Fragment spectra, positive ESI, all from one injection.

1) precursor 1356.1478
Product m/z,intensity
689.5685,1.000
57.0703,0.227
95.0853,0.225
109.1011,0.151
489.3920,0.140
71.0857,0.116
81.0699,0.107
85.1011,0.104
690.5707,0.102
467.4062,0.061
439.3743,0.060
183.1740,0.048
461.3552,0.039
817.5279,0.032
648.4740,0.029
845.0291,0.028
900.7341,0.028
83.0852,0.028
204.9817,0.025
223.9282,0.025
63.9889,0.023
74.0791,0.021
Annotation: Ion formula C82H156NaO12+; adduct and structure open. This ion alone may not settle the call. Some main peaks are unassigned, so the spectrum may be mixed. Eluted at 665 s.

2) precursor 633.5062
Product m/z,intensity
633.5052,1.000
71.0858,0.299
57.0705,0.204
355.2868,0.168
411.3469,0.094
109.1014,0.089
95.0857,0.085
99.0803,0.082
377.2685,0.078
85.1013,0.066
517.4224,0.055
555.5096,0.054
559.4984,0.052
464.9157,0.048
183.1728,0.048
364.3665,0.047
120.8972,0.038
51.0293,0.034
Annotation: C37H70NaO6+; most likely C37H70O6 as [M+Na]+. No structure assigned. Eluted at 677 s.
Annotated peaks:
  57.0705 C4H9+
  71.0858 C5H11+
  85.1013 C6H13+
  95.0857 C7H11+
  99.0803 C6H11O+
  109.1014 C8H13+
  411.3469 C25H47O4+
  517.4224 C31H58NaO4+ (loss of C6H12O2)
  555.5096 C36H68NaO2+ (loss of CH2O4)
  633.5052 C37H70NaO6+ precursor

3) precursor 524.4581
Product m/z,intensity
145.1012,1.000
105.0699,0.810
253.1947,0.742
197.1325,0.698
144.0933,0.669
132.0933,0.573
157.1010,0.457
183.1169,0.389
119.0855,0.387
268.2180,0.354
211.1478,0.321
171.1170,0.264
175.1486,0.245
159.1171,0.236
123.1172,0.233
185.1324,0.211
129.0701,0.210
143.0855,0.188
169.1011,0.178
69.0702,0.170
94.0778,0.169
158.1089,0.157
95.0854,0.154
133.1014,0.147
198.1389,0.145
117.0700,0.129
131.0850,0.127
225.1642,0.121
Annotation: Fragments with one fitting formula: 171.1170 C13H15+, 169.1011 C13H13+, 159.1171 C12H15+, 157.1010 C12H13+, 145.1012 C11H13+, 143.0855 C11H11+, 133.1014 C10H13+, 131.0850 C10H11+, 129.0701 C10H9+, 123.1172 C9H15+, 119.0855 C9H11+, 117.0700 C9H9+, 105.0699 C8H9+, 95.0854 C7H11+, 69.0702 C5H9+. Tentative formulas, best first: C32H63NO2P+ (100% of fragment height). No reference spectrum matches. Eluted at 681 s.

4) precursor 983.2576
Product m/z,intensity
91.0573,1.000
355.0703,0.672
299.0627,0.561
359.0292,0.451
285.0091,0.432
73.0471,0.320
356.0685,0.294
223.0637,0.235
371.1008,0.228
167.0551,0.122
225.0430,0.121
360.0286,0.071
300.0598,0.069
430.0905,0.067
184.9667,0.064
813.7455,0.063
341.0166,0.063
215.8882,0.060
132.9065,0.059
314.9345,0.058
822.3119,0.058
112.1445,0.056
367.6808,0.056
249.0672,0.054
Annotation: Likely siloxane background ion. Eluted at 686 s.

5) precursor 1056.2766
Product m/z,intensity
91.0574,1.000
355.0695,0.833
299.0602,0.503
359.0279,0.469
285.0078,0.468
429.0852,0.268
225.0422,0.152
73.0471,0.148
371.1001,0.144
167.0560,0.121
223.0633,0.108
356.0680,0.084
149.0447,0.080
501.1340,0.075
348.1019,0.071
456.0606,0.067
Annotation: Likely siloxane background ion. Eluted at 692 s.

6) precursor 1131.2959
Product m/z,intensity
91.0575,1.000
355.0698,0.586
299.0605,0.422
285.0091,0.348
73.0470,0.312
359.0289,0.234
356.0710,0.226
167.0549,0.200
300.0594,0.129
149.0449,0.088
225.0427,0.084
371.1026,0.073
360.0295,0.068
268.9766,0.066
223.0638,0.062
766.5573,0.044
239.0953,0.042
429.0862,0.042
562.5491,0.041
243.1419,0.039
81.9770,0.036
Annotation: Likely siloxane background ion. Eluted at 699 s.

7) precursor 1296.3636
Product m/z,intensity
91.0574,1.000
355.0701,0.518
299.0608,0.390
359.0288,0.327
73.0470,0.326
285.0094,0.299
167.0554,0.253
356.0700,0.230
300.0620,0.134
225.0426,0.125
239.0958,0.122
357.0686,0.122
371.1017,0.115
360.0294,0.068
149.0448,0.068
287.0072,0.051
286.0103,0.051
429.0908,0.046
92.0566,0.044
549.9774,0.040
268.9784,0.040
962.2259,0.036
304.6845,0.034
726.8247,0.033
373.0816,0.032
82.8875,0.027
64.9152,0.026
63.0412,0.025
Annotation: Likely siloxane background ion. Eluted at 701 s.

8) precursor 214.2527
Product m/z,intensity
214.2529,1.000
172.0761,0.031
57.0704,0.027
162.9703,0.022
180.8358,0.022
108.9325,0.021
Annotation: Ion formula C14H32N+; adduct and structure open. Eluted at 702 s.

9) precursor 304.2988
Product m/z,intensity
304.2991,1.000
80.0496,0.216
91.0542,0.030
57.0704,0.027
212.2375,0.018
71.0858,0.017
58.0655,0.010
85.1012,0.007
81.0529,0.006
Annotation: [M]+ of C21H38N; a weak lead is Benzododecinium, CCCCCCCCCCCC[N+](C)(C)Cc1ccccc1 or something close to it. Eluted at 704 s.
Annotated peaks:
  57.0704 C4H9+
  58.0655 C3H8N+
  71.0858 C5H11+
  80.0496 C5H6N+
  91.0542 C7H7+
  212.2375 C14H30N+ (loss of C7H8)
  304.2991 C21H38N+ precursor
Structure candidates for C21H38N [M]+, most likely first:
  Benzododecinium, CCCCCCCCCCCC[N+](C)(C)Cc1ccccc1: 39%
  Cetylpyridinium, CCCCCCCCCCCCCCCC[n+]1ccccc1: 6%
  something else: 55%

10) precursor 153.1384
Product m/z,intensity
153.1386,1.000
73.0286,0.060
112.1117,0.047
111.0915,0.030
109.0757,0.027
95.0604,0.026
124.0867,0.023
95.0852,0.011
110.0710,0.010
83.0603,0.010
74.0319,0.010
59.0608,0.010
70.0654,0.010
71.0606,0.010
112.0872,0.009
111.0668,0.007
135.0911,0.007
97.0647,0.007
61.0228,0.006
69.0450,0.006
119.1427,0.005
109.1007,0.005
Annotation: Ion formula probably C9H17N2+. Eluted at 705 s.
Annotated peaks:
  59.0608 C2H7N2+ (loss of C7H10)
  69.0450 C3H5N2+ (loss of C6H12)
  70.0654 C4H8N+ (loss of C5H9N)
  71.0606 C3H7N2+ (loss of C6H10)
  83.0603 C4H7N2+ (loss of C5H10)
  95.0604 C5H7N2+ (loss of C4H10)
  95.0852 C7H11+ (loss of C2H6N2)
  109.0757 C6H9N2+ (loss of C3H8)
  109.1007 C8H13+ (loss of CH4N2)
  111.0915 C6H11N2+ (loss of C3H6)
  112.1117 C7H14N+ (loss of C2H3N)
  153.1386 C9H17N2+ precursor

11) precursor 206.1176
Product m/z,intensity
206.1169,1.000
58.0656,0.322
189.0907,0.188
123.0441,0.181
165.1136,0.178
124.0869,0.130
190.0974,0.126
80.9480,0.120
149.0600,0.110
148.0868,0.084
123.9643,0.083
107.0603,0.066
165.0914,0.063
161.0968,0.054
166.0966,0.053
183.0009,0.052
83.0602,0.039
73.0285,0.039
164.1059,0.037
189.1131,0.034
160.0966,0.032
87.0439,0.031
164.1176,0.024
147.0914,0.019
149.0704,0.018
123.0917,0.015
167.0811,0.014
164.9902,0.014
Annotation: Ion formula C12H16NO2+; adduct and structure open. This scan alone may not settle the call. Eluted at 706 s.

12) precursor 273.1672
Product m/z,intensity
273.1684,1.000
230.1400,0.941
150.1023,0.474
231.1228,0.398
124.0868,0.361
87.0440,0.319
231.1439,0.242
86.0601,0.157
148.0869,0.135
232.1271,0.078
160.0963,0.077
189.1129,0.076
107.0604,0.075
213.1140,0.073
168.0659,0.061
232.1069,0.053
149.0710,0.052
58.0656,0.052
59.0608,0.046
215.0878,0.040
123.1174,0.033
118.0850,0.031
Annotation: Fragments with one fitting formula: 150.1023 C8H12N3+, 148.0869 C8H10N3+, 124.0868 C6H10N3+, 107.0604 C6H7N2+, 86.0601 C4H8NO+, 58.0656 C3H8N+. No formula scored well. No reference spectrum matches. Eluted at 706 s.

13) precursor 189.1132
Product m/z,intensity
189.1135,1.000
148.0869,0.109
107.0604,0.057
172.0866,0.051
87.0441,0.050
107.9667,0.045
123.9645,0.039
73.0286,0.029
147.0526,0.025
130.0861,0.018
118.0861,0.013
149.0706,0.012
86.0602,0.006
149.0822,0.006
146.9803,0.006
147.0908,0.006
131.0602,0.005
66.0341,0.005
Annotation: Ion formula C10H13N4+; adduct and structure open. Possibly formed in the source. Eluted at 708 s.

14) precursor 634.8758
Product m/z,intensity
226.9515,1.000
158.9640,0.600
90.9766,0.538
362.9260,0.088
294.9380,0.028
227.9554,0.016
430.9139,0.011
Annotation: Likely inorganic or metal-containing ion. Eluted at 709 s.

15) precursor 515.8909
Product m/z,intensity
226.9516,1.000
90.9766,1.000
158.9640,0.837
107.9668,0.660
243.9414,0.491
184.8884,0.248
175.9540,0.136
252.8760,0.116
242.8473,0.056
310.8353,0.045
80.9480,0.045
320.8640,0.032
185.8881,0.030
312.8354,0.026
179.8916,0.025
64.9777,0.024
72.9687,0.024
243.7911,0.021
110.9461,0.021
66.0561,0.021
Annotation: Likely inorganic or metal-containing ion. Eluted at 709 s.

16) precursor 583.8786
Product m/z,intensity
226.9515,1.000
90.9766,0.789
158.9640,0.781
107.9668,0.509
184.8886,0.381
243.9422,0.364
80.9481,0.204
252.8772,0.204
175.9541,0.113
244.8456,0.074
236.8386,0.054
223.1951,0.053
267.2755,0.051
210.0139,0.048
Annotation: Likely inorganic or metal-containing ion. Eluted at 710 s.

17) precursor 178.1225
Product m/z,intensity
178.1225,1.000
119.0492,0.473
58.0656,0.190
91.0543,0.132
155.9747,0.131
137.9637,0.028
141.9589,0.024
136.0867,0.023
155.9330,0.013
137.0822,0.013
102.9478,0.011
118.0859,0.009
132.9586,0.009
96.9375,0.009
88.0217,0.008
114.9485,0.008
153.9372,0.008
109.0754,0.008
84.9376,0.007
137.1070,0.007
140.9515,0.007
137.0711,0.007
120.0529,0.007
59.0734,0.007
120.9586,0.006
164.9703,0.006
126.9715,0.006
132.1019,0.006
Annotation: C11H16NO+; most likely C11H16NO as [M]+. No structure assigned. Eluted at 710 s.
Annotated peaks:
  58.0656 C3H8N+ (loss of C8H8O)
  91.0543 C7H7+ (loss of C4H9NO)
  119.0492 C8H7O+ (loss of C3H9N)
  178.1225 C11H16NO+ precursor
Structure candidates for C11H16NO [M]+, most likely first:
  trimethyl(phenacyl)azanium, C[N+](C)(C)CC(=O)c1ccccc1: 15%
  (2-formylphenyl)methyl-trimethylazanium, C[N+](C)(C)Cc1ccccc1C=O: 13%
  (4-formylphenyl)methyl-trimethylazanium, C[N+](C)(C)Cc1ccc(C=O)cc1: 4%
  something else: 68%

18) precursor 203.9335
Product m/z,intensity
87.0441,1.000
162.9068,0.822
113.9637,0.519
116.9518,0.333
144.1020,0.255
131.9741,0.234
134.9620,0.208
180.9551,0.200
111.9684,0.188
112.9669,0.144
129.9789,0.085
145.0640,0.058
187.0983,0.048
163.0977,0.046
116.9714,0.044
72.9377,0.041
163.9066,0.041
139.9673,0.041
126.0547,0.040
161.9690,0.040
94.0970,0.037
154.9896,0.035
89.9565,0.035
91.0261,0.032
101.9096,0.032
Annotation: No formula scored well. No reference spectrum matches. Eluted at 712 s.

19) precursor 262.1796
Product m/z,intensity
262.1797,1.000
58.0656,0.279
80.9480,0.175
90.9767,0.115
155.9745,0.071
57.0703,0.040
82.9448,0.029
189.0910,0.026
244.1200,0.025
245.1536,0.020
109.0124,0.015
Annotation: Ion formula probably C16H24NO2+. This scan alone may not settle the call. Eluted at 712 s.

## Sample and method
Species named by the depositors: Homo sapiens
MS platform: Q Exactive
Preparation in this study: Thermo Q Exactive, C18 reversed-phase UHPLC, positive polarity data-dependent LC-MS/MS.
Method: C18 RP-UHPLC, positive mode, Q Exactive
Material: baby formula
Product: Abbott Pro Sensitive
Dataset: FOOD Project - Baby Formula
